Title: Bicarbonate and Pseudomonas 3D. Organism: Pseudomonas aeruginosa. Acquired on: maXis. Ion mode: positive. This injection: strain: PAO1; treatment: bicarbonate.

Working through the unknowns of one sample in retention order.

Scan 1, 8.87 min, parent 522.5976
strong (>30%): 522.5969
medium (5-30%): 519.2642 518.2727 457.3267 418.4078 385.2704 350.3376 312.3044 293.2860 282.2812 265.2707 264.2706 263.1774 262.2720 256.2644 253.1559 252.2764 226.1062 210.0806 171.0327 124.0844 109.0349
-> Ion formula probably C36H76N+. Some main peaks are unassigned, so the spectrum may be mixed.

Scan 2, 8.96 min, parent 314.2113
strong (>30%): 314.2106 [precursor] 186.0548 [C11H8NO2+ (C9H20 lost)] 175.0622 [C10H9NO2+•] 146.0587 [C9H8NO+ (C11H20O lost)]
medium (5-30%): 211.1157 202.0840 196.0772 195.0708 189.0730 188.0707 [C11H10NO2+ (C9H18 lost)] 187.0548 176.0662 174.0559 [C10H8NO2+ (C10H20 lost)] 172.0763 [C11H10NO+ (C9H18O lost)] 158.0584 148.0628 147.0647 130.0635 126.9637 105.0307 99.0434 [C5H7O2+] 98.1119
-> Ion C20H28NO2+, likely [M+H]+ of C20H27NO2; structure open. Class: Quinolines and derivatives.
Chance of each structure for C20H27NO2 [M+H]+: 1-hydroxy-2-[(Z)-undec-4-enyl]quinolin-4-one, CCCCCCC=CCCCc1cc(=O)c2ccccc2n1O, p=0.18; 2-((Z)-undec-4'-enyl)-4-hydroxyquinoline N-oxide, CCCCCCC=CCCCc1cc(O)c2ccccc2[n+]1[O-], p=0.04; none of these, p=0.78

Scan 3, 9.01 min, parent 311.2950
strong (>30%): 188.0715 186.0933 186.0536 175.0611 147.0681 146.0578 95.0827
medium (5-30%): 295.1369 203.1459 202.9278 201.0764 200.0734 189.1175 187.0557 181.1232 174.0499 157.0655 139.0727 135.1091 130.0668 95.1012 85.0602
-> Ion formula probably C20H39O2+. Some main peaks are unassigned, so the spectrum may be mixed.

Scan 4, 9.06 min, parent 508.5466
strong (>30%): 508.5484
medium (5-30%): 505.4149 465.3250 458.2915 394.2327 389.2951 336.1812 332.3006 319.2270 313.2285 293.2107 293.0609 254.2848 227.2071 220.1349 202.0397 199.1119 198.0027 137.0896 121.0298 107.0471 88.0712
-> Ion formula probably C34H70NO+. This scan alone may not settle the call. Some main peaks are unassigned, so the spectrum may be mixed.

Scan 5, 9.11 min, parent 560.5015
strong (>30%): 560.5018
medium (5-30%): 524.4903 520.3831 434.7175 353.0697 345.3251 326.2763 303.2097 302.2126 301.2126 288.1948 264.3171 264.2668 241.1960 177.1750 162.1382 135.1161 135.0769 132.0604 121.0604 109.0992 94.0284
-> The ion is C34H67NNaO3+. Another ion of the same compound would help confirm this.

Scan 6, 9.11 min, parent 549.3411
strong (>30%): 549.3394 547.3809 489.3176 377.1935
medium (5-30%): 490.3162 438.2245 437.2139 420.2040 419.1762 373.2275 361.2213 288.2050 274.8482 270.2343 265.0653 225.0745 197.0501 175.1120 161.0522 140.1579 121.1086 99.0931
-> Ion formula probably C29H50NaO8+. This scan alone may not settle the call.

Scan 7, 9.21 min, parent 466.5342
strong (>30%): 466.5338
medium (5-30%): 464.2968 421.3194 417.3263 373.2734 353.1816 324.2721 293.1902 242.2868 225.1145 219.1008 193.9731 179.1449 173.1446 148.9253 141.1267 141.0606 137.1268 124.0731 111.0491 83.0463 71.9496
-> Ion formula probably C32H68N+. This scan alone may not settle the call.

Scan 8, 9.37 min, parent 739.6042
strong (>30%): 381.2988
medium (5-30%): 597.4930 505.4691 435.3438 [C25H48NaO4+] 424.3732 421.2933 405.9981 382.3021 379.2851 [C23H39O4+] 377.2954 354.3373 353.2530 [C17H37O7+] 319.2699 313.2780 301.2885 251.1541 202.0399 191.0334 186.9453 186.0712 184.0725 [C9H12O4+•] 162.9113
-> Ion formula probably C42H84NaO8+. This scan alone may not settle the call.
